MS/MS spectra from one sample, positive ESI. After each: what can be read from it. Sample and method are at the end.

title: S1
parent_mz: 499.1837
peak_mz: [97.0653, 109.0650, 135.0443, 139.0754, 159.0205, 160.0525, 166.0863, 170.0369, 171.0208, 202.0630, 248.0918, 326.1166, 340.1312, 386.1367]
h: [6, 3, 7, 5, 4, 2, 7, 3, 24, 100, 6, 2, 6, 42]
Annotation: Likely formula C23H31ClN2O8 ([M+H]+, ion C23H32ClN2O8+). Another ion of the same compound would help confirm this. tR 467 s.
Assigned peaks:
97.0653 C6H9O+
135.0443 C8H7O2+
139.0754 C8H11O2+
166.0863 C9H12NO2+
171.0208 C8H8ClO2+
202.0630 C9H13ClNO2+
248.0918 C13H14NO4+
340.1312 C17H23ClNO4+
386.1367 C18H25ClNO6+

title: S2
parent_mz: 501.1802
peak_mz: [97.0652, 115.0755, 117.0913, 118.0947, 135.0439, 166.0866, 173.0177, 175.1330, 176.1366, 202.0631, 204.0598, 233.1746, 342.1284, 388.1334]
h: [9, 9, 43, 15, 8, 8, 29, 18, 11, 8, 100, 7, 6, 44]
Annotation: By mass alone: 117.0913 C6H13O2+, 115.0755 C6H11O2+, 97.0652 C6H9O+. Tentative formulas, best first: C24H29N4O6S+, score 0.11. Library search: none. tR 469 s.

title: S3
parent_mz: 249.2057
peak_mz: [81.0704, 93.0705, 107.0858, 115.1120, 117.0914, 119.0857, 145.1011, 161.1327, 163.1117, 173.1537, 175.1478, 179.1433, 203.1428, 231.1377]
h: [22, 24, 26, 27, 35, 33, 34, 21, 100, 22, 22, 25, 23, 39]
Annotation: Ion formula probably C13H29O4+. A better scan would help confirm this. tR 471 s.

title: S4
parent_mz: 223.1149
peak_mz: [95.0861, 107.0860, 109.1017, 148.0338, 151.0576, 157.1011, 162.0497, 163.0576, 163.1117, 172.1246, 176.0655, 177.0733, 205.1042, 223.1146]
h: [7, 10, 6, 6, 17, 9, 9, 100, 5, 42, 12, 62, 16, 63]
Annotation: Likely formula C13H18OS ([M+H]+, ion C13H19OS+). tR 471 s.
Assigned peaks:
95.0861 C7H11+
107.0860 C8H11+
109.1017 C8H13+
151.0576 C9H11S+
157.1011 C12H13+
163.0576 C10H11S+
163.1117 C11H15O+
172.1246 C13H16+•
176.0655 C11H12S+•
177.0733 C11H13S+
205.1042 C13H17S+
223.1146 precursor

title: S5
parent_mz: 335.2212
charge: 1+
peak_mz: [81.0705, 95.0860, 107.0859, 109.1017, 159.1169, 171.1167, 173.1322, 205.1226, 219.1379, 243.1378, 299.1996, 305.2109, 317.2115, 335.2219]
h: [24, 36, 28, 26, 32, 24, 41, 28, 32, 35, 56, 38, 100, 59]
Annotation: Likely formula C20H30O4 ([M+H]+, ion C20H31O4+). tR 474 s.
Assigned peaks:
81.0705 C6H9+
95.0860 C7H11+
107.0859 C8H11+
109.1017 C8H13+
159.1169 C12H15+
171.1167 C13H15+
173.1322 C13H17+
205.1226 C13H17O2+
219.1379 C14H19O2+
317.2115 C20H29O3+
335.2219 precursor

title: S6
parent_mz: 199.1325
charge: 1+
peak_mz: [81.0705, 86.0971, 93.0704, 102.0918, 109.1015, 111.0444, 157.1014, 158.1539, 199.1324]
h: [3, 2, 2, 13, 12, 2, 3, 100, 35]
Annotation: Composition C11H19O3+; not identified further. A better scan would help confirm this. Much of the strong signal is not assigned to this ion. tR 476 s.

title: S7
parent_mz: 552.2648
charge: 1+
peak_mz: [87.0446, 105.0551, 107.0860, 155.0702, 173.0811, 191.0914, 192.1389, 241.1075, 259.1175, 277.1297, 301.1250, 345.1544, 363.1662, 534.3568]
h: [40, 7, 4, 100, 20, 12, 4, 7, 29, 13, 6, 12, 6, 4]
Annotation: [M+NH4]+ of C24H38O13, probably CC(O)CC(=O)OC(C)CC(=O)OC(C)CC(=O)OC(C)CC(=O)OC(C)CC(=O)OC(C)CC(=O)O. tR 477 s.
Assigned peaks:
87.0446 C4H7O2+
105.0551 C4H9O3+
155.0702 C8H11O3+
173.0811 C8H13O4+
191.0914 C8H15O5+
241.1075 C12H17O5+
259.1175 C12H19O6+
277.1297 C12H21O7+
345.1544 C16H25O8+
363.1662 C16H27O9+
Candidates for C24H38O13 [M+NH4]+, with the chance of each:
CC(O)CC(=O)OC(C)CC(=O)OC(C)CC(=O)OC(C)CC(=O)OC(C)CC(=O)OC(C)CC(=O)O (76%)
not listed (24%)

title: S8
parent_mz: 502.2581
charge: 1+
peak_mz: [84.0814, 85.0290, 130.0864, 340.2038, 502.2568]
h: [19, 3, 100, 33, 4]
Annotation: Tentative formulas, best first: C31H36NO5+, score 0.76. The first would be C31H35NO5 as [M+H]+. If C31H36NO5+: peaks explained: 130.0864 C6H12NO2+, 84.0814 C5H10N+. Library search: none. tR 479 s.

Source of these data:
Source given for the study: environmental samples
Acquired on: Q Exactive
Preparation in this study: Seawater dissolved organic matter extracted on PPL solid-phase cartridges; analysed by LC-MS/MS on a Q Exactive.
Sample: extract: PPL solid phase extraction; material: seawater dissolved organic matter (PPL extract); setting: coastal survey (MBHUI)
Study: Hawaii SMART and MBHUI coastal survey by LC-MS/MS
Tags: DOM, Hawaii, Non-targeted LC-MS/MS
